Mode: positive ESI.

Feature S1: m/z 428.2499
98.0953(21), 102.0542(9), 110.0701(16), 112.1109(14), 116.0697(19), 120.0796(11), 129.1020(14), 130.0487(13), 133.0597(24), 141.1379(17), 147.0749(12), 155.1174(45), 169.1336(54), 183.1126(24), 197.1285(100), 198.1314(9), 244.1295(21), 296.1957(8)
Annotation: Ion C19H34N5O6+, likely [M+H]+ of C19H33N5O6; structure open. A better scan would help confirm this. Elutes at 3.7 min.
Peak formulas, by exact mass: 296.1957 C15H26N3O3+ (loss of C4H8N2O3); 244.1295 C10H18N3O4+ (loss of C9H16N2O2); 197.1285 C10H17N2O2+; 183.1126 C9H15N2O2+; 169.1336 C9H17N2O+; 155.1174 C8H15N2O+; 147.0749 C5H11N2O3+; 141.1379 C8H17N2+; 133.0597 C4H9N2O3+; 130.0487 C5H8NO3+; 129.1020 C6H13N2O+; 116.0697 C5H10NO2+; 112.1109 C7H14N+; 110.0701 C5H8N3+; 102.0542 C4H8NO2+; 98.0953 C6H12N+

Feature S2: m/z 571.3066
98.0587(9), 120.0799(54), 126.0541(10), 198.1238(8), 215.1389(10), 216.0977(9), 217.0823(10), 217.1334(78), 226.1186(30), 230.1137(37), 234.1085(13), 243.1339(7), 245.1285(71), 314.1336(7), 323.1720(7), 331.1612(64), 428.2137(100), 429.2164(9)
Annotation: Ion C25H43N6O9+, likely [M+H]+ of C25H42N6O9; structure open. A better scan would help confirm this. Elutes at 3.7 min.
Peak formulas, by exact mass: 226.1186 C10H16N3O3+; 217.1334 C13H17N2O+; 216.0977 C8H14N3O4+; 215.1389 C10H19N2O3+; 126.0541 C6H8NO2+; 98.0587 C5H8NO+
Structure candidates for C25H42N6O9 [M+H]+, most likely first: CCC(C)C(NC(=O)C(N)CCC(=O)O)C(=O)NC(C(=O)N1CCCC1C(=O)NC(CC(N)=O)C(=O)O)C(C)C 0.40; not listed 0.60

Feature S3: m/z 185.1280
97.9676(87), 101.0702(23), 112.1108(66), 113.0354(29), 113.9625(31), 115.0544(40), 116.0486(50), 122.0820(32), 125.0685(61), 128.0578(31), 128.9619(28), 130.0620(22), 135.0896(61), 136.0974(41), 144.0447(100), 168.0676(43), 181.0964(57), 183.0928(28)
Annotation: Ion formula probably C9H17N2O2+. Much of the strong signal is not assigned to this ion. Elutes at 3.6 min.

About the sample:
Species: Photorhabdus or Xenorhabdus
Acquired on: impact
Study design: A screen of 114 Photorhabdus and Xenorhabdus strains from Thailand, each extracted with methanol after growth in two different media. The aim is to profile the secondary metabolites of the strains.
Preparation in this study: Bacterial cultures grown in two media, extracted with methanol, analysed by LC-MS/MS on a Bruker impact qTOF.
This injection: extract: methanol; material: bacterial culture extract; method: Bruker impact qTOF LC-MS/MS
Data set: PhotoXeno Thai screen
Tags: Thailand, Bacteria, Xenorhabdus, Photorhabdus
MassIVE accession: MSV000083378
